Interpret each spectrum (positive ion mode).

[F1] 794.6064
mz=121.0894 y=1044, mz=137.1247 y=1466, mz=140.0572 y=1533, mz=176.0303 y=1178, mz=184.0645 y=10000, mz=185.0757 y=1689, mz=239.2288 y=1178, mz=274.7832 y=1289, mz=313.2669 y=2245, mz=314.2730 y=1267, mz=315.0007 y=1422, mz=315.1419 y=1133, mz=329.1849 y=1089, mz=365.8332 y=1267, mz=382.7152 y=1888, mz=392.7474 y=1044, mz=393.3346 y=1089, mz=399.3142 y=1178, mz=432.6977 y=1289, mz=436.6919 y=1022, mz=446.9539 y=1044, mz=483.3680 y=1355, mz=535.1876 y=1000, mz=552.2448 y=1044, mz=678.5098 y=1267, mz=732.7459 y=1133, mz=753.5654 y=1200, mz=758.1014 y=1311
Tentative composition C46H85NO7P+. Retention time: 8.0 min.

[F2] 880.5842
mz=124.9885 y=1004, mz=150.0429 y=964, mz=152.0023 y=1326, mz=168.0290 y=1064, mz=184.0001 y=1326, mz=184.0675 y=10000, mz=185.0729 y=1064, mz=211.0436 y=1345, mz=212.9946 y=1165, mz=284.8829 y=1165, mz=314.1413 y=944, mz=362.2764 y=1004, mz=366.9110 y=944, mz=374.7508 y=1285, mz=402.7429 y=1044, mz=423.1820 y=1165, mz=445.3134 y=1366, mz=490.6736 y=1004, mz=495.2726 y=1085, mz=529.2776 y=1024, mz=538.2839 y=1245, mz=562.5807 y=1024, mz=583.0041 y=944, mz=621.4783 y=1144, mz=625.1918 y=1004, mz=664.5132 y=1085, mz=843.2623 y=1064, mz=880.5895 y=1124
Tentative composition C52H83NO8P+. Retention time: 8.2 min.

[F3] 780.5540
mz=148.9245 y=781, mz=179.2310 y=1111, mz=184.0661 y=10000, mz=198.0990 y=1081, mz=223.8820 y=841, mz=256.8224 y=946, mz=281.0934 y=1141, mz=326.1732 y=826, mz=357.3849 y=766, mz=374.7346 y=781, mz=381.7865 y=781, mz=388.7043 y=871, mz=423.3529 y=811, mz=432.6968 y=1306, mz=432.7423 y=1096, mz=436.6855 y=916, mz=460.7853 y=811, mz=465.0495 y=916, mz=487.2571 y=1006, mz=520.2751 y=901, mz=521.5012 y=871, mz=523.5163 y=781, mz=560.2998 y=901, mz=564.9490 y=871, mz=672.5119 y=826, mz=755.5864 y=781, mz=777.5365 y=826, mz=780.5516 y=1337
Ion C44H79NO8P+, likely [M]+ of C44H79NO8P; structure open. Class: Glycerophospholipids. (p = 0.71). Retention time: 8.4 min.
Annotated peaks: 281.0934 = C14H18O4P+ | 672.5119 = C41H71NO4P+ loss of C3H8O4 | 780.5516 = C44H79NO8P+ (precursor)
Chance of each structure for C44H78NO8P [M+H]+: CCCCCC=CCC=CCC=CCC=CCCCCCCCC(=O)OCC(O)COP(=O)(O)OCCNC(=O)CCCCCCCC=CCCCCC, p=0.11 | none of these, p=0.89

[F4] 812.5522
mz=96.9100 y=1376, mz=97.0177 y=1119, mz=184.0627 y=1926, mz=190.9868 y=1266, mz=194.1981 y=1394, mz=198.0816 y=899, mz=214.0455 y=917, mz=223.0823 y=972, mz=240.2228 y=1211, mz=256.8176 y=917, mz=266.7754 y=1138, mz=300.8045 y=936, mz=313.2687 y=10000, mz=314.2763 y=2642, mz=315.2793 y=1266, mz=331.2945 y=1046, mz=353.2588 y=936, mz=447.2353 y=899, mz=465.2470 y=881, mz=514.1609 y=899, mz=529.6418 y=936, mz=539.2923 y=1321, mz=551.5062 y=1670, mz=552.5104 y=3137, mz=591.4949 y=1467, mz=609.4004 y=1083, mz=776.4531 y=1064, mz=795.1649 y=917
Tentative composition C41H82NO12S+. Some main peaks are unassigned, so the spectrum may be mixed. Retention time: 8.5 min.

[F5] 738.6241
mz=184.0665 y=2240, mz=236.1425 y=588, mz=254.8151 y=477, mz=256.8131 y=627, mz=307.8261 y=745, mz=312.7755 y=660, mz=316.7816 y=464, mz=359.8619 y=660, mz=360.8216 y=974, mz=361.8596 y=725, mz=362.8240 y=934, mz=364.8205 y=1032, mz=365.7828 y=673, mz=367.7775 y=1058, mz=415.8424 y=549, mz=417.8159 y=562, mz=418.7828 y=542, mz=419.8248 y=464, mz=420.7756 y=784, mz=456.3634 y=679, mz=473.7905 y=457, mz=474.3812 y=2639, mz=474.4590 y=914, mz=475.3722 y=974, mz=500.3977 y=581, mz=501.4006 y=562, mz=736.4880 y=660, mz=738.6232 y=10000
Tentative composition C44H84NO7+. Retention time: 8.8 min.

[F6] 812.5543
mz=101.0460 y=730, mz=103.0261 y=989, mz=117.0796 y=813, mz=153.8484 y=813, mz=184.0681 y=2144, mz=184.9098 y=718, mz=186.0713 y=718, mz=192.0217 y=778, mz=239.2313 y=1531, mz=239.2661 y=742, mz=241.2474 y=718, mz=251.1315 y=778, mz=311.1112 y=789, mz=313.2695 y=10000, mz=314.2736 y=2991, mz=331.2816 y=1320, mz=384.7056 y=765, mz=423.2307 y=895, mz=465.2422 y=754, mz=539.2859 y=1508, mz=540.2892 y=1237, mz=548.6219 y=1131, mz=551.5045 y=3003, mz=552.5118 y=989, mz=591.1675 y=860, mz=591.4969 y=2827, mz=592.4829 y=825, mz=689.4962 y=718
The ion is C41H82NO12S+. Some main peaks are unassigned, so the spectrum may be mixed. Retention time: 9.0 min.

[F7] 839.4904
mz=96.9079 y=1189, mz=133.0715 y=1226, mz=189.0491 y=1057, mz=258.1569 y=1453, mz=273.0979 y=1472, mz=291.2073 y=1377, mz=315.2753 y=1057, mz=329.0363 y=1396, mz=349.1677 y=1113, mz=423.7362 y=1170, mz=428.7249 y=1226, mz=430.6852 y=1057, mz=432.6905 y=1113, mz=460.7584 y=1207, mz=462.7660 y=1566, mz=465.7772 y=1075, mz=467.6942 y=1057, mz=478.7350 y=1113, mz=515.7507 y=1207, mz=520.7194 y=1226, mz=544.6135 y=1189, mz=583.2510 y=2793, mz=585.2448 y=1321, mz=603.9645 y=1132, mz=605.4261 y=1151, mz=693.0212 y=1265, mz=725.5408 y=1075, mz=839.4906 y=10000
Tentative composition C46H72NaO12+. Retention time: 10.1 min.

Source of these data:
Sample origin: Porites
Acquired on: maXis
Study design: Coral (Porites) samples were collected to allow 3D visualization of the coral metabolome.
Material: coral tissue
Title: 3D Coral Metabolomics
MassIVE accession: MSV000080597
